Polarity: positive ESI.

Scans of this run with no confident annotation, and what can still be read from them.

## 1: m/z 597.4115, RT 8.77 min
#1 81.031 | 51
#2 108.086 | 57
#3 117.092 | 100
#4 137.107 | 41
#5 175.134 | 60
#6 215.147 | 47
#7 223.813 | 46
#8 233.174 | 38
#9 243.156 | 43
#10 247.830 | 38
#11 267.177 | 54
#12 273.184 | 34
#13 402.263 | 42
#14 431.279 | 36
Fragments with one fitting formula: 137.107 C8H13N2+.

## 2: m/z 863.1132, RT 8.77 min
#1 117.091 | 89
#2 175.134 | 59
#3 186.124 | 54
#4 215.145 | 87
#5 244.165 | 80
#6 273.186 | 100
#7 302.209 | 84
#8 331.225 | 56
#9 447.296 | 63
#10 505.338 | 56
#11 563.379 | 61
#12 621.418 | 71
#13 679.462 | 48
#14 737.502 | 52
Fragments with one fitting formula: 117.091 C6H13O2+.

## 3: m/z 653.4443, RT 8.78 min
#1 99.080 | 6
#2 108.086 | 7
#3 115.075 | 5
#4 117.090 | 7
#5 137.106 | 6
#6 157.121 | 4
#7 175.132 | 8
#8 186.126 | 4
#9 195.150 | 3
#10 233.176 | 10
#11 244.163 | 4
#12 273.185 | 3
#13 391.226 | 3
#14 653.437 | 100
Fragments with one fitting formula: 115.075 C6H11O2+.

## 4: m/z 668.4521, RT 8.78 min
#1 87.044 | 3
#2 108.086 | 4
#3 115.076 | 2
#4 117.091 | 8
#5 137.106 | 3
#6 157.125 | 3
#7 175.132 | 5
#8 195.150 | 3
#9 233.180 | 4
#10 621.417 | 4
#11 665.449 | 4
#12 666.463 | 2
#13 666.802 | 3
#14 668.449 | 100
Fragments with one fitting formula: 117.091 C6H13O2+, 87.044 C4H7O2+.

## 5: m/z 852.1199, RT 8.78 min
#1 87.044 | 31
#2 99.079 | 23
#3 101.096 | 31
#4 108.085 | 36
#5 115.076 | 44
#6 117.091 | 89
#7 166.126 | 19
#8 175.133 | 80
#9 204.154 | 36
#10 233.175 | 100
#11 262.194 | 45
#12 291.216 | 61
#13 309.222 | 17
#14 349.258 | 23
Fragments with one fitting formula: 115.076 C6H11O2+, 101.096 C6H13O+, 87.044 C4H7O2+.

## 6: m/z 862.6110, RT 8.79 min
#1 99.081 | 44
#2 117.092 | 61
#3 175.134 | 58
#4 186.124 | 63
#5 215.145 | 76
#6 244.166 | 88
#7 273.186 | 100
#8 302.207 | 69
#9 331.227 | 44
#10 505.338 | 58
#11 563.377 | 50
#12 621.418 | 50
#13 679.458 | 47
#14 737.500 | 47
No confident match or formula.

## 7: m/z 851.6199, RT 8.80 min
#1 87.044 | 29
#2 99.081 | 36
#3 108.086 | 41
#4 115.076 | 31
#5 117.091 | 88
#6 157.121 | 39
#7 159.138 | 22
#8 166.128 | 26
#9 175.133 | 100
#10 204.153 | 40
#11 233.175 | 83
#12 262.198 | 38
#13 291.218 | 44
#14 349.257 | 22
Fragments with one fitting formula: 159.138 C9H19O2+, 117.091 C6H13O2+, 115.076 C6H11O2+, 99.081 C6H11O+, 87.044 C4H7O2+.

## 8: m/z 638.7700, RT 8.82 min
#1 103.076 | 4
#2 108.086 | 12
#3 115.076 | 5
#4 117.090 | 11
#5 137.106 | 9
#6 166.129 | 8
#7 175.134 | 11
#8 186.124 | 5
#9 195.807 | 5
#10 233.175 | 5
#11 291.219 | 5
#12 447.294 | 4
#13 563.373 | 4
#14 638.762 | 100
No annotation.

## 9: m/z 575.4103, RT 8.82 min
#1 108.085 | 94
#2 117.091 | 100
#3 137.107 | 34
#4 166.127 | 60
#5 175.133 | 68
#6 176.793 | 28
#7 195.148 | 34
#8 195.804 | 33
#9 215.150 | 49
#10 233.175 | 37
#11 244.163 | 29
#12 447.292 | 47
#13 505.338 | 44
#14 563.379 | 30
Fragments with one fitting formula: 137.107 C8H13N2+, 117.091 C6H13O2+.

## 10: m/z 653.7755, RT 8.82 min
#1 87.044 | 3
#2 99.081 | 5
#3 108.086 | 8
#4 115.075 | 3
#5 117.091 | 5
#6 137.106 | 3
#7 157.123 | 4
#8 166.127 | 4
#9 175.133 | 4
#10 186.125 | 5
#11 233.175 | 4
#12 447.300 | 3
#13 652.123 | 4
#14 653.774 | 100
Fragments with one fitting formula: 117.091 C6H13O2+, 115.075 C6H11O2+, 87.044 C4H7O2+.

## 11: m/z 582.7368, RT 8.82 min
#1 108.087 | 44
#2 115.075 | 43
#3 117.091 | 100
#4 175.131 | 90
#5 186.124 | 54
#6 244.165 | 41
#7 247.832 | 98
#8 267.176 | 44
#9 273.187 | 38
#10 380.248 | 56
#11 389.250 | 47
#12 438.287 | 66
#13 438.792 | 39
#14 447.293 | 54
Fragments with one fitting formula: 117.091 C6H13O2+, 115.075 C6H11O2+.

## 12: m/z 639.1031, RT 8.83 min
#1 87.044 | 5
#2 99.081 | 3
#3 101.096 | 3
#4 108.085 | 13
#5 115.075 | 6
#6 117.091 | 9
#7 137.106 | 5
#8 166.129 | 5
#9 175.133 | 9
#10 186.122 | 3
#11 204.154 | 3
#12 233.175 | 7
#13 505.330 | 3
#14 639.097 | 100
Fragments with one fitting formula: 117.091 C6H13O2+, 99.081 C6H11O+, 87.044 C4H7O2+.

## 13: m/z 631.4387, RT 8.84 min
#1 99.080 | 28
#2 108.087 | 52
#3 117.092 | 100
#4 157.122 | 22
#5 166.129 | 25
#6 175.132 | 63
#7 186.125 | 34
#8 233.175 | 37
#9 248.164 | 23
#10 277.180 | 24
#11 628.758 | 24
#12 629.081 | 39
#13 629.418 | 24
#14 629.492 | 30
Fragments with one fitting formula: 157.122 C9H17O2+.

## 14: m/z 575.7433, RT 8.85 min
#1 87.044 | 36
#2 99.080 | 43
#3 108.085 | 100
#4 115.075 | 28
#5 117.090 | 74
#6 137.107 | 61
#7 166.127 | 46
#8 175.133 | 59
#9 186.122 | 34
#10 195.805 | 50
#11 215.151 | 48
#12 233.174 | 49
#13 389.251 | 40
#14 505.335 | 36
Fragments with one fitting formula: 137.107 C8H13N2+, 115.075 C6H11O2+, 99.080 C6H11O+, 87.044 C4H7O2+.

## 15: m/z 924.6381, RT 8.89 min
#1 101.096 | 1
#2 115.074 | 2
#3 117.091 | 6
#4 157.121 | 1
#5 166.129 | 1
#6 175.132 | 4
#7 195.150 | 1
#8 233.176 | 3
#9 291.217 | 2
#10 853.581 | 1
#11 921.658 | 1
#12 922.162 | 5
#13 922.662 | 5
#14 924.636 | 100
Fragments with one fitting formula: 117.091 C6H13O2+, 101.096 C6H13O+.

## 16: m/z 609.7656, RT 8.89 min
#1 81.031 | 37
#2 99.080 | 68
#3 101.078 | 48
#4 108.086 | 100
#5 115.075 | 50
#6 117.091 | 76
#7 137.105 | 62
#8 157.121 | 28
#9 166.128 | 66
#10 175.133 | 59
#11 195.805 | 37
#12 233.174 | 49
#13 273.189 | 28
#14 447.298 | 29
Fragments with one fitting formula: 117.091 C6H13O2+.

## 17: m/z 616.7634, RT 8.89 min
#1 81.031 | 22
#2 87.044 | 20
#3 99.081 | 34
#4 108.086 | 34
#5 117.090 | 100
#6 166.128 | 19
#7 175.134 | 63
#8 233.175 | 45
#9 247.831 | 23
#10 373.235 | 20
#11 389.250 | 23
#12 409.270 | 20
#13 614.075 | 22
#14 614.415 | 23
Reads as inorganic or metal-containing ion. A better scan would help confirm this.

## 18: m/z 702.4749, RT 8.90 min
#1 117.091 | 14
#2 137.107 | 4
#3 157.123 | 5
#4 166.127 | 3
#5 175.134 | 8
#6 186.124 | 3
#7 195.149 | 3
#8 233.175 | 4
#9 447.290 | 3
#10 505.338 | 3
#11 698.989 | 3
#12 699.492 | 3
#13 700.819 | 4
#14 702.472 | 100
Fragments with one fitting formula: 137.107 C8H13N2+, 117.091 C6H13O2+.

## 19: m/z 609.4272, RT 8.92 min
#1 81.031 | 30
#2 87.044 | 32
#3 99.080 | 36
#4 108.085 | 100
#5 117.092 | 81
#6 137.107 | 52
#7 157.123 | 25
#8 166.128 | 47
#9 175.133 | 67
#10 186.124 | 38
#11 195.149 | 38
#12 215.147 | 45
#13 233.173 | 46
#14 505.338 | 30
Fragments with one fitting formula: 137.107 C8H13N2+, 99.080 C6H11O+, 87.044 C4H7O2+.

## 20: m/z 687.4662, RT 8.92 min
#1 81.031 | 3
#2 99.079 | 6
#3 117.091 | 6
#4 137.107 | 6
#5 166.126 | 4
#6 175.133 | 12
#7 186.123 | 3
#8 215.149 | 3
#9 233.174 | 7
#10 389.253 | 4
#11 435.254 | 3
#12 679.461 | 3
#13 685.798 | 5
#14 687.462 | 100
Fragments with one fitting formula: 137.107 C8H13N2+, 117.091 C6H13O2+.

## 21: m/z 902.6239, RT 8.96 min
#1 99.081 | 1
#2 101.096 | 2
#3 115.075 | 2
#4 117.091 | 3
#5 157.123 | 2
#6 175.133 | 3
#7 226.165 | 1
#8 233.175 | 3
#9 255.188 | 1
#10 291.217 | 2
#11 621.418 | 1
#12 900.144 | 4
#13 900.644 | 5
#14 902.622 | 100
Fragments with one fitting formula: 157.123 C9H17O2+, 117.091 C6H13O2+, 101.096 C6H13O+, 99.081 C6H11O+.

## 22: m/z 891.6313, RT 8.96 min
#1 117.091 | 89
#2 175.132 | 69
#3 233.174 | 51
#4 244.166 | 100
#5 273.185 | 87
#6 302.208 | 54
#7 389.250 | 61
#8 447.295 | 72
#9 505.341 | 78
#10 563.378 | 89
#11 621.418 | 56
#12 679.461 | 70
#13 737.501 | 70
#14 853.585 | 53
No confident match or formula.

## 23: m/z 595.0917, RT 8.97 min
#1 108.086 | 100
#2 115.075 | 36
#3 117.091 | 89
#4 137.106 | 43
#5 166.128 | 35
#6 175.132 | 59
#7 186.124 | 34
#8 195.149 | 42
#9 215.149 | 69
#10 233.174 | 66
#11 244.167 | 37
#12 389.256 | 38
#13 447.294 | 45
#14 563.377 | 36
Fragments with one fitting formula: 137.106 C8H13N2+, 117.091 C6H13O2+.

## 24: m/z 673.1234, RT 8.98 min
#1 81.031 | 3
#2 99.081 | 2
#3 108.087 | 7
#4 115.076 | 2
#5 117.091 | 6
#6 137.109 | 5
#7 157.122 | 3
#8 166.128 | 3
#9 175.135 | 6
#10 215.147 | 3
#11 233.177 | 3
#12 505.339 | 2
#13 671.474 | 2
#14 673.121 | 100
Fragments with one fitting formula: 157.122 C9H17O2+, 117.091 C6H13O2+.

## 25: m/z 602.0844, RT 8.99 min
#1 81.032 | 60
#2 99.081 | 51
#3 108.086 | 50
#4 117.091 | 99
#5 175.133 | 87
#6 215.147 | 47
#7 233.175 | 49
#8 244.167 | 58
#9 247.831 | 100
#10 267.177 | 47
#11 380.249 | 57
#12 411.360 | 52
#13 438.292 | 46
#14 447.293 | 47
Fragments with one fitting formula: 117.091 C6H13O2+, 99.081 C6H11O+.

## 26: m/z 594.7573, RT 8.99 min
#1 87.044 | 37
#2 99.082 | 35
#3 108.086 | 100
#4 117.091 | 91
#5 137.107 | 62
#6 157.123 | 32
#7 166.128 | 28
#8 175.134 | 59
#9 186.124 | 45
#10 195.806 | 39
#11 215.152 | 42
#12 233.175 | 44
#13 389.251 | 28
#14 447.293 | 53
Fragments with one fitting formula: 157.123 C9H17O2+, 137.107 C8H13N2+, 117.091 C6H13O2+, 87.044 C4H7O2+.

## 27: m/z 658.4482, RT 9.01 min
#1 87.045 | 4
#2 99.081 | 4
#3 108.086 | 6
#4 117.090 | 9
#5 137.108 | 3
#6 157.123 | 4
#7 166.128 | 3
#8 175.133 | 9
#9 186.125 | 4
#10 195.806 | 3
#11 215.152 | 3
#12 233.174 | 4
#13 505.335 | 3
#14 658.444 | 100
Fragments with one fitting formula: 99.081 C6H11O+, 87.045 C4H7O2+.

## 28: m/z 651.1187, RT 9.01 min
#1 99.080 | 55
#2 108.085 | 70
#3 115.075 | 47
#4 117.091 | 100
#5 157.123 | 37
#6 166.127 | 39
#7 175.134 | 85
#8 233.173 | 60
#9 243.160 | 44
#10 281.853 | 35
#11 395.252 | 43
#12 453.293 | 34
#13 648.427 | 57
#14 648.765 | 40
Fragments with one fitting formula: 117.091 C6H13O2+, 115.075 C6H11O2+.

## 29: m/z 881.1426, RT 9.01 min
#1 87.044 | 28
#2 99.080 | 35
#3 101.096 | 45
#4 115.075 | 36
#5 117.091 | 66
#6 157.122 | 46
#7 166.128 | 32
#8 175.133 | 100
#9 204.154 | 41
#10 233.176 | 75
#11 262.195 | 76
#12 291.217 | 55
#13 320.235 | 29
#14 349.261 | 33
Fragments with one fitting formula: 157.122 C9H17O2+, 117.091 C6H13O2+, 101.096 C6H13O+, 99.080 C6H11O+, 87.044 C4H7O2+.
